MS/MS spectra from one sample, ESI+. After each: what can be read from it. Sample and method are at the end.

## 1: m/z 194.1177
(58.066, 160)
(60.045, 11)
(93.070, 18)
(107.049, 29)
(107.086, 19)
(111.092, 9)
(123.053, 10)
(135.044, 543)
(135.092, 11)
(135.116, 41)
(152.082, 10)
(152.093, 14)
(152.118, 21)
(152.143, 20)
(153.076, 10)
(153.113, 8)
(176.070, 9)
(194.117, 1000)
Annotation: Tentatively (4-carboxyphenyl)methyl-trimethylazanium, C[N+](C)(C)Cc1ccc(C(=O)O)cc1 or a related isomer (C11H16NO2, [M]+). Retention time: 710 s.
Chance of each structure for C11H16NO2 [M]+: (4-carboxyphenyl)methyl-trimethylazanium, C[N+](C)(C)Cc1ccc(C(=O)O)cc1 34% | (3-carboxyphenyl)methyl-trimethylazanium, C[N+](C)(C)Cc1cccc(C(=O)O)c1 6% | not listed 60%
Peaks: 58.066: C3H8N+ | 107.049: C7H7O+ | 135.044: C8H7O2+ | 135.116: C10H15+ | 194.117: precursor

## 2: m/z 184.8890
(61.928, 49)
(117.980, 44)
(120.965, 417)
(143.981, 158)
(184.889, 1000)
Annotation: Reads as inorganic or metal-containing ion. This scan alone may not settle the call. Retention time: 710 s.

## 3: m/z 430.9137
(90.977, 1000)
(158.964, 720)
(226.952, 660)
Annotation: Probably not a sample metabolite as such: salt cluster ion, C6H6O12Na7+. Retention time: 711 s.

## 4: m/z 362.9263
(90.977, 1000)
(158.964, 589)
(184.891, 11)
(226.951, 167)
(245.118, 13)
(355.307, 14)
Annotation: Probably not a sample metabolite as such: salt cluster ion, C5H5O10Na6+. Retention time: 711 s.

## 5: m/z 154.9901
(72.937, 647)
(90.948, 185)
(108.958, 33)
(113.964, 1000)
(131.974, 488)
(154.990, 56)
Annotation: Reads as inorganic or metal-containing ion. Retention time: 713 s.

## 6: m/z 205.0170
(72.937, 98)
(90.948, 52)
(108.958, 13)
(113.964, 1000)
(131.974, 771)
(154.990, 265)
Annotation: Reads as inorganic or metal-containing ion. Retention time: 714 s.

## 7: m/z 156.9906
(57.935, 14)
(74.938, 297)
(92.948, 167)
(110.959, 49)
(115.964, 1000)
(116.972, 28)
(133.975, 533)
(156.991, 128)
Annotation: Reads as inorganic or metal-containing ion. Retention time: 714 s.

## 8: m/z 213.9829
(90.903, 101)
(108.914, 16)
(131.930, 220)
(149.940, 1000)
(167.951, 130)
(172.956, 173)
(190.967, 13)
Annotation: Reads as inorganic or metal-containing ion. Retention time: 714 s.

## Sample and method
Species named by the depositors: Bacteria
Instrument: Q Exactive
This injection: strain: JB232
Dataset: Cheese culture extracts 20190516
MassIVE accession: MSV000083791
